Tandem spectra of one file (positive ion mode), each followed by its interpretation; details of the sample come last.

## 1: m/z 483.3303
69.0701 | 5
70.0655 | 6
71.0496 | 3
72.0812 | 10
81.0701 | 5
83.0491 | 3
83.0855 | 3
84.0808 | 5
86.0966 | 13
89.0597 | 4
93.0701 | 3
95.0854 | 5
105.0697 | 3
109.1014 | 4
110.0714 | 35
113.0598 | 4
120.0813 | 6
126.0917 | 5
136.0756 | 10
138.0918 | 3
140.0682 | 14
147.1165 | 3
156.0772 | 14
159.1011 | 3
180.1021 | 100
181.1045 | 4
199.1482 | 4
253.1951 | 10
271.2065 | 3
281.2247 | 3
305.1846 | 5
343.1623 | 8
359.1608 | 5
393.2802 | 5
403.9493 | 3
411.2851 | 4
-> Small ions: 136.0756 C8H10NO+, 120.0813 C8H10N+, 110.0714 C5H8N3+, 95.0854 C7H11+, 86.0966 C5H12N+, 72.0812 C4H10N+, 70.0655 C4H8N+. Observed at 3.3 min.

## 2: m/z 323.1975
55.0548 | 2
72.0813 | 2
81.0700 | 2
83.0857 | 3
84.0810 | 5 "C5H10N+"
93.0700 | 3
95.0857 | 5 "C7H11+"
108.0808 | 76 "C7H10N+"
109.0839 | 5
113.0599 | 3
120.0804 | 2
124.0759 | 7 "C7H10NO+"
126.0912 | 6 "C7H12NO+"
136.0757 | 5 "C8H10NO+"
138.0918 | 11 "C8H12NO+"
150.0918 | 10 "C9H12NO+"
156.1021 | 10 "C8H14NO2+"
162.0560 | 2
164.0703 | 3
166.0863 | 30 "C9H12NO2+"
168.1021 | 100 "C9H14NO2+"
169.1050 | 5
180.1020 | 61 "C10H14NO2+"
181.1055 | 5
182.0819 | 2
196.0972 | 7 "C10H14NO3+"
197.1001 | 7
245.1284 | 2
245.1662 | 10 "C15H21N2O+ (C2H6O3 lost)"
260.1278 | 2
286.1268 | 2
304.1374 | 3
305.1848 | 14
306.1339 | 3
-> Ion formula probably C17H27N2O4+. (p = 0.64). Observed at 3.4 min.

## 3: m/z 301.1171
55.0549 | 4
69.0338 | 4
69.0704 | 4
79.0543 | 3
81.0703 | 3
82.0654 | 3
85.0644 | 3
86.0966 | 5
89.0596 | 3
93.0701 | 3
95.0492 | 3
95.0859 | 2
97.0844 | 2
120.0805 | 3
124.0756 | 4
125.0966 | 4
130.0866 | 3
133.1007 | 3
180.1018 | 5 "C10H14NO2+"
187.1880 | 3
227.1180 | 12 "C14H15N2O+ (C2H2O3 lost)"
228.1017 | 3
240.0886 | 4
241.0971 | 12 "C14H13N2O2+ (C2H4O2 lost)"
255.1127 | 100 "C15H15N2O2+ (CH2O2 lost)"
256.0947 | 22
256.1195 | 3
273.1601 | 10
283.1089 | 17 "C16H15N2O3+ (H2O lost)"
301.1185 | 15 "C16H17N2O4+ precursor"
-> Ion C16H17N2O4+, likely [M+H]+ of C16H16N2O4; structure open. (p = 0.80). Observed at 3.4 min.
Possible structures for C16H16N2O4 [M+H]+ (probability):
- C=CC1=C(C)C(=CC2=C(C)C(=CCC(=O)O)C(=O)N2)NC1=O (in silico): 5%
- C=CC1=C(C)C(=O)NC1=CC1=C(C)C(=CCC(=O)O)C(=O)N1 (in silico): 5%
- something else: 90%

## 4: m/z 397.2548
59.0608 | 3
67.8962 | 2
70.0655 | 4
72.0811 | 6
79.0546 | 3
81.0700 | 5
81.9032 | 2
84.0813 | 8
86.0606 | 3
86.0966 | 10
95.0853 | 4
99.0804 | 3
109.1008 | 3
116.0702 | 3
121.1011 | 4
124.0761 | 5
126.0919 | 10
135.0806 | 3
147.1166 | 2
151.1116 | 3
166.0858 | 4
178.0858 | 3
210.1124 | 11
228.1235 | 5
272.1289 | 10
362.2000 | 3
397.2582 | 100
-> Small ions: 147.1166 C11H15+, 135.0806 C9H11O+, 126.0919 C7H12NO+, 124.0761 C7H10NO+, 121.1011 C9H13+, 116.0702 C5H10NO2+, 109.1008 C8H13+, 99.0804 C6H11O+, 95.0853 C7H11+, 86.0966 C5H12N+, 86.0606 C4H8NO+, 84.0813 C5H10N+, 81.0700 C6H9+, 79.0546 C6H7+, 72.0811 C4H10N+, 70.0655 C4H8N+, 59.0608 C2H7N2+. Observed at 3.4 min.

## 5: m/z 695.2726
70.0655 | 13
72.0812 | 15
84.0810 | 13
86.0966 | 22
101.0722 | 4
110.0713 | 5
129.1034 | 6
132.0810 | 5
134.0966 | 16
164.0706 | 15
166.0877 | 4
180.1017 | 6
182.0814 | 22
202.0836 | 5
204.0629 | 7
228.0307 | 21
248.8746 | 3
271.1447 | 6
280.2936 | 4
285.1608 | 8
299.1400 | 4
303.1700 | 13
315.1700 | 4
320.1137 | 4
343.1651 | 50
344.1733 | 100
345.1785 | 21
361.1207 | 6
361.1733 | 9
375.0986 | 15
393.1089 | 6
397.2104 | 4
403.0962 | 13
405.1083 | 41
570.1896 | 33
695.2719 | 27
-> Small ions: 134.0966 C9H12N+, 132.0810 C9H10N+, 110.0713 C5H8N3+, 86.0966 C5H12N+, 84.0810 C5H10N+, 72.0812 C4H10N+, 70.0655 C4H8N+. Observed at 3.4 min.

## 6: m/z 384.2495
126.0913 | 3
136.0757 | 5 "C8H10NO+"
148.0759 | 2
164.0707 | 78 "C9H10NO2+"
165.0743 | 4
166.0863 | 4 "C9H12NO2+"
180.1021 | 5 "C10H14NO2+"
182.0813 | 100 "C9H12NO3+"
183.0848 | 5
208.0968 | 5 "C11H14NO3+"
240.1231 | 14 "C12H18NO4+"
241.1265 | 4
258.1334 | 5 "C12H20NO5+"
-> Ion formula probably C19H34N3O5+. A better scan would help confirm this. (p = 0.75). Observed at 3.4 min.

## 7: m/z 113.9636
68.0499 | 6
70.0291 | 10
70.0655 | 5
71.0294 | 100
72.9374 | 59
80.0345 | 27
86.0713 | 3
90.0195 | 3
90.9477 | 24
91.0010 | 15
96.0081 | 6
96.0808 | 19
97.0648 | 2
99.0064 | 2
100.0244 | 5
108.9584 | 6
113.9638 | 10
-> Likely iron adduct ion: FeC2H4NO+. A better scan would help confirm this. (p = 0.95). Observed at 3.4 min.

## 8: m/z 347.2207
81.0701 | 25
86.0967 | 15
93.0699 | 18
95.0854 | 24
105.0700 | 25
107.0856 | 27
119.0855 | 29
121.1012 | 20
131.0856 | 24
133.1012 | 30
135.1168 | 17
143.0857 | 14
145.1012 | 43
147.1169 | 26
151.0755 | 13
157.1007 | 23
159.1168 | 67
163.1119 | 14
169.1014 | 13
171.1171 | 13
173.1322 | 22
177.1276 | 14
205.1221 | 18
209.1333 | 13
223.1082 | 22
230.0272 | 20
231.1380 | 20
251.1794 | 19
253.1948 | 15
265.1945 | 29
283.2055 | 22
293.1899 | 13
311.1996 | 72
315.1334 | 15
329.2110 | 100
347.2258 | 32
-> Neutral losses: H2O to 329.2110, 2 H2O to 311.1996, 3 H2O to 293.1899, CH2O2 + H2O to 283.2055. Small ions: 173.1322 C13H17+, 171.1171 C13H15+, 169.1014 C13H13+, 163.1119 C11H15O+, 159.1168 C12H15+, 157.1007 C12H13+, 147.1169 C11H15+, 145.1012 C11H13+, 143.0857 C11H11+, 135.1168 C10H15+, 133.1012 C10H13+, 131.0856 C10H11+, 121.1012 C9H13+, 119.0855 C9H11+, 107.0856 C8H11+, 105.0700 C8H9+, 95.0854 C7H11+, 93.0699 C7H9+, 86.0967 C5H12N+, 81.0701 C6H9+. Observed at 3.4 min.

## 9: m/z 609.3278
70.0655 | 8 "C4H8N+"
72.0810 | 5 "C4H10N+"
86.0964 | 7 "C5H12N+"
120.0808 | 5 "C8H10N+"
180.1020 | 7 "C10H14NO2+"
271.1445 | 4 "C16H19N2O2+"
285.1591 | 4 "C17H21N2O2+"
295.1092 | 2
313.1199 | 2
343.1655 | 54 "C19H23N2O4+"
344.1729 | 100 "C19H24N2O4+•"
345.1771 | 10
468.2511 | 2
469.2576 | 4
484.2442 | 5 "C26H34N3O6+"
485.2523 | 2
609.3287 | 22 "C33H45N4O7+ precursor"
-> Ion formula probably C33H45N4O7+. (p = 0.50). Observed at 3.4 min.

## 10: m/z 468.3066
67.0545 | 2
70.0656 | 7 "C4H8N+"
72.0812 | 3
81.0702 | 7 "C6H9+"
83.0608 | 3
84.0810 | 10 "C5H10N+"
86.0966 | 10 "C5H12N+"
93.0701 | 3
95.0604 | 2
95.0857 | 3
99.0804 | 3
107.0856 | 3
109.1013 | 7 "C8H13+"
110.0713 | 62 "C5H8N3+"
119.0856 | 3
120.0807 | 7 "C8H10N+"
124.0761 | 2
125.0961 | 2
130.0865 | 2
136.0760 | 2
146.0627 | 2
147.1166 | 2
156.0770 | 100 "C6H10N3O2+"
159.1171 | 2
169.1015 | 2
180.1010 | 3
231.1128 | 2
271.2049 | 2
343.1659 | 3
468.3080 | 25 "C24H42N3O6+ precursor"
-> Ion formula probably C24H42N3O6+. A better scan would help confirm this. (p = 0.84). Observed at 3.4 min.

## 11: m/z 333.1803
124.0758 | 4 "C7H10NO+"
136.0756 | 3
150.0915 | 8 "C9H12NO+"
152.0706 | 4 "C8H10NO2+"
164.1071 | 19 "C10H14NO+"
180.1020 | 36 "C10H14NO2+"
181.1051 | 2
194.0812 | 19 "C10H12NO3+"
209.1048 | 100 "C11H15NO3+•"
210.1124 | 64 "C11H16NO3+"
211.1163 | 4
273.1593 | 3
301.1540 | 17 "C17H21N2O3+ (CH4O lost)"
302.1574 | 2
333.1805 | 27 "C18H25N2O4+ precursor"
-> Ion formula probably C18H25N2O4+. (p = 0.52). Observed at 3.4 min.

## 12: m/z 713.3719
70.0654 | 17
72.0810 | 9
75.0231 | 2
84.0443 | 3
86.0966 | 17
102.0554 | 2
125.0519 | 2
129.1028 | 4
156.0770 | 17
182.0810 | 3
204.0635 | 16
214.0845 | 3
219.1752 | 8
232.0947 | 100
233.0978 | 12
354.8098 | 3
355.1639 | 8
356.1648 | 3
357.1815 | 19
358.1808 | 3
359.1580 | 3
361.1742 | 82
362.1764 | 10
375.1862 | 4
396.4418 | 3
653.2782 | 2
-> Small ions: 156.0770 C6H10N3O2+, 86.0966 C5H12N+, 72.0810 C4H10N+, 70.0654 C4H8N+. Observed at 3.4 min.

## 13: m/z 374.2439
110.0713 | 26 "C5H8N3+"
156.0769 | 80 "C6H10N3O2+"
157.0807 | 2
203.1431 | 4
214.0839 | 4
219.1746 | 100 "C15H23O+"
220.1779 | 7
232.0945 | 58
233.0979 | 10
355.1632 | 3
-> Ion C21H32N3O3+, likely [M+H]+ of C21H31N3O3; structure open. Class: Carboxylic acids and derivatives. A better scan would help confirm this. (p = 0.92). Observed at 3.4 min.
Possible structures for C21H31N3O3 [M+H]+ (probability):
- CC(C)(C)c1cc(CNC(Cc2cnc[nH]2)C(=O)O)cc(C(C)(C)C)c1O (in silico): 18%
- something else: 82%

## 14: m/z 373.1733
110.0713 | 4
156.0769 | 15
214.0840 | 5 "C11H13NNaO2+"
219.1745 | 18 "C15H23O+"
232.0945 | 100 "C11H15NNaO3+"
233.0978 | 6
355.1627 | 12 "C18H24N2NaO4+ (H2O lost)"
-> Ion formula probably C18H26N2NaO5+. This ion alone may not settle the call. (p = 0.53). Observed at 3.4 min.

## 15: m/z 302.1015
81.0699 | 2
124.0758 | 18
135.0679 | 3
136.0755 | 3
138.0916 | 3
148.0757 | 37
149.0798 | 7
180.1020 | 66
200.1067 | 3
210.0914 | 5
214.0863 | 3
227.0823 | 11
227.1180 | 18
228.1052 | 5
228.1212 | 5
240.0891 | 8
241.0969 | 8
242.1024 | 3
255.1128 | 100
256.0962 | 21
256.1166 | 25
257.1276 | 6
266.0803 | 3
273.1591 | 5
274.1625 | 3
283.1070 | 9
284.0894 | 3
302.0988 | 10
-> Ion formula probably C16H16NO5+. A better scan would help confirm this. Observed at 3.5 min.

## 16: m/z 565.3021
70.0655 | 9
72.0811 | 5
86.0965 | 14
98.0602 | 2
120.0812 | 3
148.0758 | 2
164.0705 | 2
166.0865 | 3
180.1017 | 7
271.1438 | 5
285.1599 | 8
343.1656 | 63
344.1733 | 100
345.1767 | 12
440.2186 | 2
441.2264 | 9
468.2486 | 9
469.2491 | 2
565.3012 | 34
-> Small ions: 86.0965 C5H12N+, 72.0811 C4H10N+, 70.0655 C4H8N+. Observed at 3.5 min.
